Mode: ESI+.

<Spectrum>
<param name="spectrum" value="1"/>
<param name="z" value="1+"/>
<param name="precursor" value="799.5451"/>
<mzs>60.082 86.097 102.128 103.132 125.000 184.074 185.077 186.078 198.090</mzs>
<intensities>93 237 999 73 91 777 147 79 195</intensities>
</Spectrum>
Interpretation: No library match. No formula scored well. By mass alone: 102.128 C6H16N+, 86.097 C5H12N+, 60.082 C3H10N+. It comes off at 748 s.

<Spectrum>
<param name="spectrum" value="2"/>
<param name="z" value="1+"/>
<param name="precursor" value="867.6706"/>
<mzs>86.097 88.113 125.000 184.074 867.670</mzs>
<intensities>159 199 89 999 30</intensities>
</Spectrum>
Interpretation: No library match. No formula scored well. By mass alone: 88.113 C5H14N+, 86.097 C5H12N+. It comes off at 855 s.

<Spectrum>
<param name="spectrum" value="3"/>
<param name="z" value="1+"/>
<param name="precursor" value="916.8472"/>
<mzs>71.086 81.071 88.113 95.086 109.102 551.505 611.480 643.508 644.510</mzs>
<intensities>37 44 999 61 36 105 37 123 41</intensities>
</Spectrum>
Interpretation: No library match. No formula scored well. By mass alone: 95.086 C7H11+, 88.113 C5H14N+. It comes off at 967 s.

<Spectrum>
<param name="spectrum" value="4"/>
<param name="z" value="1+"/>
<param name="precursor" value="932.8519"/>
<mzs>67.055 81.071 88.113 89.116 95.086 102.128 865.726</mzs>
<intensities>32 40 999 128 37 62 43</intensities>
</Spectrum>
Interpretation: Best ion formula, uncertain: C59H112NO6+. What was isolated is the M+2 isotope of that ion. Confidence 0.63. It comes off at 979 s.

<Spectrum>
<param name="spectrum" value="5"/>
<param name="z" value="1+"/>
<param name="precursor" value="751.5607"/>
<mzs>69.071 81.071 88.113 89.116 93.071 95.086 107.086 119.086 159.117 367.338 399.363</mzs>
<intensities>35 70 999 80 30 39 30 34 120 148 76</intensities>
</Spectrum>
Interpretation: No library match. No formula scored well. By mass alone: 159.117 C12H15+, 88.113 C5H14N+, 81.071 C6H9+. It comes off at 991 s.

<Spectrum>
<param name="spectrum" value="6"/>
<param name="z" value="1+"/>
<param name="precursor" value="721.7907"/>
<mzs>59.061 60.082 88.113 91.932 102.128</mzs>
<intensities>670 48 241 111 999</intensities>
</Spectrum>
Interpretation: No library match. Candidate ion formulas, none certain: C48H101N2O+ (score 0.60, explains 84%). Top candidate: [M+H]+ of C48H100N2O. Under C48H101N2O+: assigned ions: 102.128 C6H16N+, 88.113 C5H14N+, 60.082 C3H10N+, 59.061 C2H7N2+. It comes off at 1003 s.

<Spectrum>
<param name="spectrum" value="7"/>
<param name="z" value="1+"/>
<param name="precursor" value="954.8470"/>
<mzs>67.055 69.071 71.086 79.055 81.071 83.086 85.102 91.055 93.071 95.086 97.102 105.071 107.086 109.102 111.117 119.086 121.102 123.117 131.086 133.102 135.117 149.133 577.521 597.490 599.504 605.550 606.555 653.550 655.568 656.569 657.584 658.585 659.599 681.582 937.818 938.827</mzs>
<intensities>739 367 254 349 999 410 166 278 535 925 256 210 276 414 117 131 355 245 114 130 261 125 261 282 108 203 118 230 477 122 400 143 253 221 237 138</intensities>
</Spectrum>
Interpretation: Best ion formula, uncertain: C61H112NO6+. Confidence 0.81. It comes off at 1010 s.
Annotated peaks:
  938.827: C60H108NO6+ (CH4 lost)
  681.582: C45H77O4+
  659.599: C43H79O4+
  657.584: C43H77O4+
  655.568: C43H75O4+
  653.550: C43H73O4+
  605.550: C39H73O4+
  599.504: C39H67O4+
  597.490: C39H65O4+
  577.521: C37H69O4+
  149.133: C11H17+
  135.117: C10H15+
  133.102: C10H13+
  131.086: C10H11+
  123.117: C9H15+
  121.102: C9H13+
  119.086: C9H11+
  111.117: C8H15+
  109.102: C8H13+
  107.086: C8H11+
  105.071: C8H9+
  97.102: C7H13+
  95.086: C7H11+
  93.071: C7H9+
  91.055: C7H7+
  85.102: C6H13+
  83.086: C6H11+
  81.071: C6H9+
  79.055: C6H7+
  71.086: C5H11+
  69.071: C5H9+
  67.055: C5H7+

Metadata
Species: Homo sapiens
Instrument: Q-Exactive
Preparation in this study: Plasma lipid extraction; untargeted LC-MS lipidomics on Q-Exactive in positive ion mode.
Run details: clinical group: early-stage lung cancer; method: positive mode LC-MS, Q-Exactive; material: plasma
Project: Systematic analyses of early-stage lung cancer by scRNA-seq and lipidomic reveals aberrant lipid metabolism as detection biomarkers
Tags: lung cancer, early detection, lipidomics, plasma
Repository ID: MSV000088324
